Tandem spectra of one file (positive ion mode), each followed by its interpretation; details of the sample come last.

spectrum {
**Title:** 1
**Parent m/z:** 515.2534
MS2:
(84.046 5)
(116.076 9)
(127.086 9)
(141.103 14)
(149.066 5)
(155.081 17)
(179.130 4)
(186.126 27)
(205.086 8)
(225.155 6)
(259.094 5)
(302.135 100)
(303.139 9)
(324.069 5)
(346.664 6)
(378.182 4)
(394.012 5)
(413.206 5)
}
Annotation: C21H35N6O9+; most likely C21H34N6O9 as [M+H]+. No structure assigned. This scan alone may not settle the call. Elutes at 1.8 min.
Peak assignments: 413.206 = C18H29N4O7+ loss of C3H6N2O2; 324.069 = C14H14NO8+ loss of C7H21N5O; 302.135 = C12H20N3O6+; 225.155 = C7H21N4O4+; 205.086 = C12H13O3+; 186.126 = C13H16N+; 155.081 = C7H11N2O2+; 141.103 = C7H13N2O+; 127.086 = C6H11N2O+; 84.046 = C4H6NO+
Possible structures for C21H34N6O9 [M+H]+ (probability): CC(C)C(NC(=O)C(N)CC(N)=O)C(=O)N1CCCC1C(=O)NCC(=O)NC(CCC(=O)O)C(=O)O (in silico): 0.15; none of these: 0.85

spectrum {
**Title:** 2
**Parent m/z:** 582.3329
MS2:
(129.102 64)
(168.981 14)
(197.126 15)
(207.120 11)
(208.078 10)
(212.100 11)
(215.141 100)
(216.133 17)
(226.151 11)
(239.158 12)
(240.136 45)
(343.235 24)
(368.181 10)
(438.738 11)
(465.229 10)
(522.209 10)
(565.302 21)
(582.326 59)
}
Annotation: C26H44N7O8+; most likely C26H43N7O8 as [M+H]+. No structure assigned. This scan alone may not settle the call. Elutes at 1.8 min.
Peak assignments: 582.326 = C26H44N7O8+ (precursor); 565.302 = C26H41N6O8+ loss of NH3; 239.158 = C9H23N2O5+; 226.151 = C6H20N5O4+; 197.126 = C5H17N4O4+; 129.102 = C6H13N2O+
Possible structures for C26H43N7O8 [M+H]+ (probability): CC(C)C(NC(=O)C1CCCN1C(=O)C(CCCCN)NC(=O)C(CCC(N)=O)NC(=O)C1CCC(=O)N1)C(=O)O (in silico): 0.12; none of these: 0.88

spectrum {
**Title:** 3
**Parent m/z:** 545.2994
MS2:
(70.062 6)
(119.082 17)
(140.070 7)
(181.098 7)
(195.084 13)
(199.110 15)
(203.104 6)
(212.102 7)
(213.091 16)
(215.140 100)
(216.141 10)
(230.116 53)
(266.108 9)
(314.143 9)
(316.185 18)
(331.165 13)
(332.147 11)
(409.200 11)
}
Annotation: Tentative composition C23H41N6O9+. This scan alone may not settle the call. Elutes at 1.8 min.
Peak assignments: 332.147 = C13H22N3O7+; 331.165 = C13H23N4O6+; 266.108 = C7H16N5O6+; 215.140 = C10H19N2O3+; 213.091 = C14H13O2+; 212.102 = C9H14N3O3+; 181.098 = C9H13N2O2+; 140.070 = C7H10NO2+; 119.082 = C4H11N2O2+
Possible structures for C23H40N6O9 [M+H]+ (probability): CC(C)C(NC(=O)C1CCCN1C(=O)C(NC(=O)C(CCC(N)=O)NC(=O)C(N)C(C)O)C(C)O)C(=O)O (in silico): 0.12; none of these: 0.88

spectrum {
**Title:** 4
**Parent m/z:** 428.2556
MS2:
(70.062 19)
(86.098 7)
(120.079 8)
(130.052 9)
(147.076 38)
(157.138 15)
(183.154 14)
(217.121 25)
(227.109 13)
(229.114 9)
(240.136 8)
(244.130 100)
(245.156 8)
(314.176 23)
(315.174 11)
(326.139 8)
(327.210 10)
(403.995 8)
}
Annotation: C19H34N5O6+; most likely C19H33N5O6 as [M+H]+. No structure assigned. This scan alone may not settle the call. Elutes at 1.9 min.
Peak assignments: 245.156 = C16H21O2+ loss of C3H13N5O4; 244.130 = C10H18N3O4+ loss of C9H16N2O2; 229.114 = C5H17N4O6+ loss of C14H17N; 227.109 = C15H15O2+; 217.121 = C14H17O2+; 147.076 = C5H11N2O3+; 120.079 = C8H10N+; 86.098 = C5H12N+
Possible structures for C19H33N5O6 [M+H]+ (probability): CCC(C)C(NC(=O)C(C)N)C(=O)N1CCCC1C(=O)NC(CCC(N)=O)C(=O)O (in silico): 0.09; CC(C)CC(NC(=O)C(C)N)C(=O)N1CCCC1C(=O)NC(CCC(N)=O)C(=O)O (in silico): 0.06; none of these: 0.85

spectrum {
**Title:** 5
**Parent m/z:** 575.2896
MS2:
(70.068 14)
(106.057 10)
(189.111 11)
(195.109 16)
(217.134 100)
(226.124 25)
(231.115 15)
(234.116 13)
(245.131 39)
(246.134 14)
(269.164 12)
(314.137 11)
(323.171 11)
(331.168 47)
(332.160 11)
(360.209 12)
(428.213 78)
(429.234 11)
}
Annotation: Tentatively NC(=O)CCC(NC(=O)C1CCCN1C(=O)C1CCCN1C(=O)C(N)Cc1ccccc1)C(=O)NC(CO)C(=O)O or a related isomer (C27H38N6O8, [M+H]+). This scan alone may not settle the call. Elutes at 1.9 min.
Peak assignments: 332.160 = C17H22N3O4+; 226.124 = C15H16NO+; 217.134 = C13H17N2O+; 195.109 = C5H15N4O4+
Possible structures for C27H38N6O8 [M+H]+ (probability): NC(=O)CCC(NC(=O)C1CCCN1C(=O)C1CCCN1C(=O)C(N)Cc1ccccc1)C(=O)NC(CO)C(=O)O: 0.63; none of these: 0.37

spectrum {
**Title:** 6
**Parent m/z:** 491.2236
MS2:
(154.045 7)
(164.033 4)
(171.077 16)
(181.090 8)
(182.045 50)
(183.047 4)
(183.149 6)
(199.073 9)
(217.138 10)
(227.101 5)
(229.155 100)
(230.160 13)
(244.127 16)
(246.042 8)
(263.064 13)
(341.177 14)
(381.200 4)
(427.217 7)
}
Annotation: Tentative composition C20H35N4O8S+. Elutes at 1.9 min.
Peak assignments: 427.217 = C19H31N4O7+ loss of CH4OS; 244.127 = C10H18N3O4+; 229.155 = C11H21N2O3+; 217.138 = C10H21N2OS+; 183.149 = C10H19N2O+; 182.045 = C8H8NO4+; 181.090 = C7H17O3S+; 171.077 = C7H11N2O3+

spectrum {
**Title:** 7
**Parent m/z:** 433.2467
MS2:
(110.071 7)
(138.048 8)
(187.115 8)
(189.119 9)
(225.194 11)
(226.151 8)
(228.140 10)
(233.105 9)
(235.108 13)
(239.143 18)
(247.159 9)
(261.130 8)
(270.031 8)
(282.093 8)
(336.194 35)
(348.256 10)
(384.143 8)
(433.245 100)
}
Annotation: Tentative composition C20H34N4NaO5+. This ion alone may not settle the call. Elutes at 2.0 min.
Peak assignments: 433.245 = C20H34N4NaO5+ (precursor); 336.194 = C17H26N3O4+ loss of C3H8NNaO; 228.140 = C15H18NO+; 226.151 = C9H21N3NaO2+; 187.115 = C5H16N4NaO2+; 110.071 = C5H8N3+

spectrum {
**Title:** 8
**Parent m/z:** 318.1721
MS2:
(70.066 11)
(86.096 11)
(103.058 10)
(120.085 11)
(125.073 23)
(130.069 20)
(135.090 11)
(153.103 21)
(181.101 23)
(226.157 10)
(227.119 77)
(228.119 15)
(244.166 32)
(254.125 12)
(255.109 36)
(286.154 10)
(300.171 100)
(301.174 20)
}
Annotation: Tentative composition C18H24NO4+. This scan alone may not settle the call. Much of the strong signal is not assigned to this ion. Elutes at 2.0 min.

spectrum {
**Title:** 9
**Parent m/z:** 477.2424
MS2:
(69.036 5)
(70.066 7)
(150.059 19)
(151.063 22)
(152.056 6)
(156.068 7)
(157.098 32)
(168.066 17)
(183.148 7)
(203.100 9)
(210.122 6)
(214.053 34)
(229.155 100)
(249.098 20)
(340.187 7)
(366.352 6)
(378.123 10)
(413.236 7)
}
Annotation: C20H37N4O7S+; most likely C20H36N4O7S as [M+H]+. No structure assigned. This scan alone may not settle the call. Elutes at 2.0 min.
Peak assignments: 229.155 = C11H21N2O3+; 214.053 = C9H12NO3S+; 183.148 = C10H19N2O+; 168.066 = C8H10NO3+; 157.098 = C7H13N2O2+; 152.056 = C4H10NO5+; 150.059 = C5H12NO2S+; 70.066 = C4H8N+
Possible structures for C20H36N4O7S [M+H]+ (probability): CCC(C)C(NC(=O)C1CCCN1C(=O)C(CCS(C)=O)NC(=O)C(N)C(C)O)C(=O)O (in silico): 0.07; CC(C)CC(NC(=O)C1CCCN1C(=O)C(CCS(C)=O)NC(=O)C(N)C(C)O)C(=O)O (in silico): 0.03; none of these: 0.90

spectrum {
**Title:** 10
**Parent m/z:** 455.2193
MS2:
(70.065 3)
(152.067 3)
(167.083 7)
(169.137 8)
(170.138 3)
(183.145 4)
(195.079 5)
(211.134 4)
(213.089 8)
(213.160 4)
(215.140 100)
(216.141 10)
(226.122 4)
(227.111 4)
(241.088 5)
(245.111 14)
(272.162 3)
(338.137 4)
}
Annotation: C20H31N4O8+; most likely C20H30N4O8 as [M+H]+. No structure assigned. This scan alone may not settle the call. Elutes at 2.1 min.
Peak assignments: 215.140 = C10H19N2O3+; 213.160 = C11H21N2O2+; 195.079 = C14H11O+; 167.083 = C8H11N2O2+
Possible structures for C20H30N4O8 [M+H]+ (probability): CC(C)C(NC(=O)C1CCCN1C(=O)C(CCC(=O)O)NC(=O)C1CCC(=O)N1)C(=O)O (in silico): 0.18; none of these: 0.82

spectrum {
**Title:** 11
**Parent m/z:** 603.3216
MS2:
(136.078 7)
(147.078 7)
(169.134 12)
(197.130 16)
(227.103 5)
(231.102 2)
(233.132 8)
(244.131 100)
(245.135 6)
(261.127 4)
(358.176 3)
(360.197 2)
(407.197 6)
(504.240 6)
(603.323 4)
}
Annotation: C29H43N6O8+; most likely C29H42N6O8 as [M+H]+. No structure assigned. This scan alone may not settle the call. Elutes at 2.1 min.
Peak assignments: 504.240 = C24H34N5O7+ loss of C5H9NO; 233.132 = C18H17+; 197.130 = C10H17N2O2+; 169.134 = C9H17N2O+
Possible structures for C29H42N6O8 [M+H]+ (probability): CC(C)C(N)C(=O)N1CCCC1C(=O)NC(Cc1ccc(O)cc1)C(=O)N1CCCC1C(=O)NC(CCC(N)=O)C(=O)O: 0.47; none of these: 0.53

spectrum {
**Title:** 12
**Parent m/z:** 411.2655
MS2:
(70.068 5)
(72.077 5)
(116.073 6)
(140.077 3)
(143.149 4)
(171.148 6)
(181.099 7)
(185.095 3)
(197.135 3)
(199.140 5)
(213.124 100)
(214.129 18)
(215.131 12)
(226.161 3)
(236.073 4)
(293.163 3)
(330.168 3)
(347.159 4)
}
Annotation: Tentatively CC(C)C(N)C(=O)NC(C(=O)N1CCCC1C(=O)N1CCCC1C(=O)O)C(C)C or a related isomer (C20H34N4O5, [M+H]+). This scan alone may not settle the call. Elutes at 2.1 min.
Peak assignments: 213.124 = C10H17N2O3+ loss of C10H18N2O2; 171.148 = C9H19N2O+
Possible structures for C20H34N4O5 [M+H]+ (probability): CC(C)C(N)C(=O)NC(C(=O)N1CCCC1C(=O)N1CCCC1C(=O)O)C(C)C: 0.53; none of these: 0.47

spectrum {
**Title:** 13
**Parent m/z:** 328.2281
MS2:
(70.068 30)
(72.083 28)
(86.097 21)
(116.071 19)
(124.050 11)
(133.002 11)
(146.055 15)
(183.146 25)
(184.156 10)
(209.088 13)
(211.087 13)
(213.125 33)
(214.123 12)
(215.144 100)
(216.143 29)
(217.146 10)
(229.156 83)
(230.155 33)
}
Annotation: Tentative composition C21H30NO2+. The call may need more than this one scan. Elutes at 2.2 min.
Peak assignments: 230.155 = C15H20NO+ loss of C6H10O; 229.156 = C16H21O+ loss of C5H9NO; 215.144 = C15H19O+ loss of C6H11NO; 214.123 = C14H16NO+ loss of C7H14O; 213.125 = C15H17O+ loss of C6H13NO; 116.071 = C5H10NO2+; 86.097 = C5H12N+; 72.083 = C4H10N+
Possible structures for C21H29NO2 [M+H]+ (probability): 1-hydroxy-3-methyl-2-[(E)-undec-2-enyl]quinolin-4-one, CCCCCCCCC=CCc1c(C)c(=O)c2ccccc2n1O: 0.06; CCCCCCC=CCCCCc1cc(O)c2ccccc2[n+]1[O-] (in silico): 0.06; none of these: 0.88

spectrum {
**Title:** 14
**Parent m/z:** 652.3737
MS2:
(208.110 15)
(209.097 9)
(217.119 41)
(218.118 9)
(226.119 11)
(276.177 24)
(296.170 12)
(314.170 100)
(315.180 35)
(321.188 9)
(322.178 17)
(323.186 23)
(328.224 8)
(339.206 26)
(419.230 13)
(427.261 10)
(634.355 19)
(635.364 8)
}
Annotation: C30H50N7O9+; most likely C30H49N7O9 as [M+H]+. No structure assigned. This scan alone may not settle the call. Elutes at 2.2 min.
Peak assignments: 634.355 = C30H48N7O8+ loss of H2O; 226.119 = C10H16N3O3+; 218.118 = C13H16NO2+

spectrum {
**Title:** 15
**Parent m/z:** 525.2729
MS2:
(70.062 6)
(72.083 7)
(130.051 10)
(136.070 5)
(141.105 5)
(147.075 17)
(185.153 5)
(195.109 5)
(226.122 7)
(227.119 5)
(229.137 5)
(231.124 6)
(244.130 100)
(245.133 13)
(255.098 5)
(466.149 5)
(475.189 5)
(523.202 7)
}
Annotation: C23H37N6O8+; most likely C23H36N6O8 as [M+H]+. No structure assigned. This scan alone may not settle the call. Elutes at 2.2 min.
Peak assignments: 244.130 = C10H18N3O4+; 227.119 = C14H15N2O+; 226.122 = C15H16NO+; 195.109 = C5H15N4O4+; 130.051 = C5H8NO3+; 72.083 = C4H10N+

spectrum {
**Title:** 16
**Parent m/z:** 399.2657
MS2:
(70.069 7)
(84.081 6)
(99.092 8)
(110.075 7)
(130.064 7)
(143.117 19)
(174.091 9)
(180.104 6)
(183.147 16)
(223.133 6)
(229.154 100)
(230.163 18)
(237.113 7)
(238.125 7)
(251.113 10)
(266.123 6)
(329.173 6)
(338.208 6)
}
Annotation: C19H35N4O5+; most likely C19H34N4O5 as [M+H]+. No structure assigned. This scan alone may not settle the call. Elutes at 2.3 min.
Peak assignments: 338.208 = C17H28N3O4+ loss of C2H7NO; 238.125 = C16H16NO+ loss of C3H19N3O4; 237.113 = C13H17O4+ loss of C6H18N4O; 229.154 = C11H21N2O3+ loss of C8H14N2O2; 223.133 = C13H19O3+ loss of C6H16N4O2; 183.147 = C10H19N2O+; 174.091 = C11H12NO+; 143.117 = C7H15N2O+; 130.064 = C9H8N+; 99.092 = C5H11N2+; 84.081 = C5H10N+
Possible structures for C19H34N4O5 [M+H]+ (probability): CCC(C)C(NC(=O)C1CCCN1C(=O)C(NC(=O)C(C)N)C(C)C)C(=O)O: 0.17; none of these: 0.83

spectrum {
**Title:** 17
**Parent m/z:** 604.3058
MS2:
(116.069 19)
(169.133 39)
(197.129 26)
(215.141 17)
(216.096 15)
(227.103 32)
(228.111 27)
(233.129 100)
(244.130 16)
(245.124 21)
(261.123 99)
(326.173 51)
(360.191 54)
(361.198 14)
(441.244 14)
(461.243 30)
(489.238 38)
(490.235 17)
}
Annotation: C29H42N5O9+; most likely C29H41N5O9 as [M+H]+. No structure assigned. This scan alone may not settle the call. Elutes at 2.3 min.
Peak assignments: 489.238 = C24H33N4O7+ loss of C5H9NO2; 261.123 = C14H17N2O3+; 245.124 = C9H17N4O4+; 244.130 = C10H18N3O4+; 233.129 = C13H17N2O2+; 227.103 = C10H15N2O4+; 197.129 = C10H17N2O2+; 169.133 = C9H17N2O+
Possible structures for C29H41N5O9 [M+H]+ (probability): beta-casochemotide-1, CC(C)C(NC(=O)C1CCCN1C(=O)C(N)Cc1ccc(O)cc1)C(=O)NC(CCC(=O)O)C(=O)N1CCCC1C(=O)O: 0.33; none of these: 0.67

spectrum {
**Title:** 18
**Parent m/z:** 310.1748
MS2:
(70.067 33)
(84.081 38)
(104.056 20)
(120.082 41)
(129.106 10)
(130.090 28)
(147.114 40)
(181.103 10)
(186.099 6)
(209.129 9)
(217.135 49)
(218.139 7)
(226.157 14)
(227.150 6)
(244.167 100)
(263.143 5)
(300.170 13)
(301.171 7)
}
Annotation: Tentative composition C19H21FN3+. This scan alone may not settle the call. Much of the strong signal is not assigned to this ion. Elutes at 2.4 min.

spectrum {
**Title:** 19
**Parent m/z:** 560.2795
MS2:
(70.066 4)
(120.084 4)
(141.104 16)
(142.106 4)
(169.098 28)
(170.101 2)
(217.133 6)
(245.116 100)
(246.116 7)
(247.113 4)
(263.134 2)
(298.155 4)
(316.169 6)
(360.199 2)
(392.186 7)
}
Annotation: [M+H]+ of C27H37N5O8; probably CC(N)C(=O)N1CCCC1C(=O)NC(Cc1ccccc1)C(=O)N1CCCC1C(=O)NC(CCC(=O)O)C(=O)O or a near isomer. Elutes at 2.4 min.
Peak assignments: 392.186 = C24H26NO4+ loss of C3H12N4O4; 245.116 = C15H17O3+; 217.133 = C13H17N2O+; 169.098 = C8H13N2O2+; 141.104 = C7H13N2O+
Possible structures for C27H37N5O8 [M+H]+ (probability): CC(N)C(=O)N1CCCC1C(=O)NC(Cc1ccccc1)C(=O)N1CCCC1C(=O)NC(CCC(=O)O)C(=O)O: 0.75; none of these: 0.25

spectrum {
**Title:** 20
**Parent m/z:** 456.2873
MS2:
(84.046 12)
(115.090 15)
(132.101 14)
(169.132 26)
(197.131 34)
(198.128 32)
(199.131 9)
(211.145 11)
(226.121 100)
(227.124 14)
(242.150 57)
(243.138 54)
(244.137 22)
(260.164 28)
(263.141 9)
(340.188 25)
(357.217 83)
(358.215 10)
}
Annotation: C21H38N5O6+; most likely C21H37N5O6 as [M+H]+. No structure assigned. This scan alone may not settle the call. Elutes at 2.4 min.
Peak assignments: 358.215 = C20H28N3O3+ loss of CH10N2O3; 340.188 = C16H26N3O5+ loss of C5H12N2O; 260.164 = C16H22NO2+ loss of C5H16N4O4; 243.138 = C16H19O2+; 242.150 = C11H20N3O3+; 211.145 = C11H19N2O2+; 198.128 = C14H16N+; 197.131 = C15H17+; 132.101 = C6H14NO2+; 84.046 = C4H6NO+
Possible structures for C21H37N5O6 [M+H]+ (probability): CC(C)CC(NC(=O)C(CCC(N)=O)NC(=O)C1CCCN1C(=O)C(N)C(C)C)C(=O)O (in silico): 0.11; CCC(C)C(NC(=O)C(CCC(N)=O)NC(=O)C1CCCN1C(=O)C(N)C(C)C)C(=O)O (in silico): 0.04; none of these: 0.85

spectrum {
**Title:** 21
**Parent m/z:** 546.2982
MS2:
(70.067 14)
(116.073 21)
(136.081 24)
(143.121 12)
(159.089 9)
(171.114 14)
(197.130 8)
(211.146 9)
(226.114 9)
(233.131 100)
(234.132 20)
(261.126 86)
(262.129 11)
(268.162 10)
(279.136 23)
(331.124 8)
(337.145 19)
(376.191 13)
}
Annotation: Tentatively CC(N)C(=O)NC(C(=O)N1CCCC1C(=O)NC(Cc1ccc(O)cc1)C(=O)N1CCCC1C(=O)O)C(C)C or a related isomer (C27H39N5O7, [M+H]+). This scan alone may not settle the call. Elutes at 2.4 min.
Peak assignments: 337.145 = C21H21O4+; 331.124 = C12H19N4O7+; 268.162 = C8H22N5O5+; 233.131 = C18H17+; 226.114 = C5H16N5O5+; 197.130 = C10H17N2O2+; 171.114 = C8H15N2O2+; 70.067 = C4H8N+
Possible structures for C27H39N5O7 [M+H]+ (probability): CC(N)C(=O)NC(C(=O)N1CCCC1C(=O)NC(Cc1ccc(O)cc1)C(=O)N1CCCC1C(=O)O)C(C)C: 0.26; none of these: 0.74

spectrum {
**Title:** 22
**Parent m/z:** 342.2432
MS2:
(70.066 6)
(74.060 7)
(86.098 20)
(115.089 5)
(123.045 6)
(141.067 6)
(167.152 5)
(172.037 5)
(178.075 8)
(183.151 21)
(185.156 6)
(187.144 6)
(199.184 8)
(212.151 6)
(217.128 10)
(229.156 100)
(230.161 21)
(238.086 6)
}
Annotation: Tentative composition C17H32N3O4+. This scan alone may not settle the call. Elutes at 2.4 min.
Peak assignments: 187.144 = C9H19N2O2+ loss of C8H13NO2; 183.151 = C10H19N2O+ loss of C7H13NO3; 172.037 = C5H6N3O4+ loss of C12H26; 141.067 = C6H9N2O2+; 123.045 = C7H7O2+; 86.098 = C5H12N+; 74.060 = C3H8NO+; 70.066 = C4H8N+
Possible structures for C17H31N3O4 [M+H]+ (probability): diprotin A, CCC(C)C(N)C(=O)N1CCCC1C(=O)NC(C(=O)O)C(C)CC: 0.16; CCC(C)C(N)C(=O)N1CCC(C(=O)NC(C(=O)O)C(C)C)CC1: 0.05; CC(C)CC(N)C(=O)N1CCC(C(=O)NC(C(=O)O)C(C)C)CC1: 0.03; none of these: 0.76

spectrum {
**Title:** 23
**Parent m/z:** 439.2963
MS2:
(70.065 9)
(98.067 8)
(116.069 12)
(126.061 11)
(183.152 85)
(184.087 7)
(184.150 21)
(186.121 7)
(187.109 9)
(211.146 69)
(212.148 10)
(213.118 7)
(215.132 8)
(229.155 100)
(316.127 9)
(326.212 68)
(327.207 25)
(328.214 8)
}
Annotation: C22H39N4O5+; most likely C22H38N4O5 as [M+H]+. No structure assigned. This scan alone may not settle the call. Elutes at 2.4 min.
Peak assignments: 327.207 = C20H27N2O2+ loss of C2H12N2O3; 326.212 = C21H28NO2+ loss of CH11N3O3; 229.155 = C11H21N2O3+; 213.118 = C5H17N4O5+; 187.109 = C8H15N2O3+; 184.087 = C11H10N3+; 70.065 = C4H8N+
Possible structures for C22H38N4O5 [M+H]+ (probability): CCC(C)C(N)C(=O)N1CCCC1C(=O)NC(CC(C)C)C(=O)N1CCCC1C(=O)O (in silico): 0.06; CC(C)CC(N)C(=O)N1CCCC1C(=O)NC(CC(C)C)C(=O)N1CCCC1C(=O)O (in silico): 0.05; CCC(C)C(NC(=O)C1CCCN1C(=O)C(N)CC(C)C)C(=O)N1CCCC1C(=O)O (in silico): 0.03; none of these: 0.86

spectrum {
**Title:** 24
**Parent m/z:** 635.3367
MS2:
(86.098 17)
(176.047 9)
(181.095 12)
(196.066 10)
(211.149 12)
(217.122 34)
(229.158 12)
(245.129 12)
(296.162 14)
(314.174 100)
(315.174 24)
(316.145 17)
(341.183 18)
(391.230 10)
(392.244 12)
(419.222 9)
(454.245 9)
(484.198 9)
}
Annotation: Tentative composition C30H47N6O9+. This scan alone may not settle the call. Elutes at 2.4 min.
Peak assignments: 484.198 = C20H30N5O9+ loss of C10H17N; 245.129 = C14H17N2O2+; 229.158 = C16H21O+; 217.122 = C14H17O2+; 86.098 = C5H12N+

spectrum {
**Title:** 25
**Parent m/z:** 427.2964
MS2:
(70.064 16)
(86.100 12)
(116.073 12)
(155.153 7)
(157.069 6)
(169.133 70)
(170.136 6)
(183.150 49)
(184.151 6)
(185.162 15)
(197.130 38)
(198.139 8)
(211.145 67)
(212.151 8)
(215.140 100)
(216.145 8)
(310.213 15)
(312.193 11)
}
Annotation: C21H39N4O5+; most likely C21H38N4O5 as [M+H]+. No structure assigned. This scan alone may not settle the call. Elutes at 2.4 min.
Peak assignments: 310.213 = C16H28N3O3+ loss of C5H11NO2; 215.140 = C10H19N2O3+; 211.145 = C11H19N2O2+; 183.150 = C10H19N2O+; 169.133 = C9H17N2O+; 155.153 = C9H19N2+; 70.064 = C4H8N+
Possible structures for C21H38N4O5 [M+H]+ (probability): CC(C)CC(N)C(=O)NC(C(=O)N1CCCC1C(=O)NC(C(=O)O)C(C)C)C(C)C (in silico): 0.04; CC(C)CC(NC(=O)C(N)C(C)C)C(=O)N1CCCC1C(=O)NC(C(=O)O)C(C)C: 0.03; CCC(C)C(N)C(=O)NC(C(=O)N1CCCC1C(=O)NC(C(=O)O)C(C)C)C(C)C (in silico): 0.03; CCC(C)C(NC(=O)C(N)C(C)C)C(=O)N1CCCC1C(=O)NC(C(=O)O)C(C)C (in silico): 0.03; none of these: 0.87

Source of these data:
Source: Pseudomonas aeruginosa
Mass spectrometer: microTOF LC
Study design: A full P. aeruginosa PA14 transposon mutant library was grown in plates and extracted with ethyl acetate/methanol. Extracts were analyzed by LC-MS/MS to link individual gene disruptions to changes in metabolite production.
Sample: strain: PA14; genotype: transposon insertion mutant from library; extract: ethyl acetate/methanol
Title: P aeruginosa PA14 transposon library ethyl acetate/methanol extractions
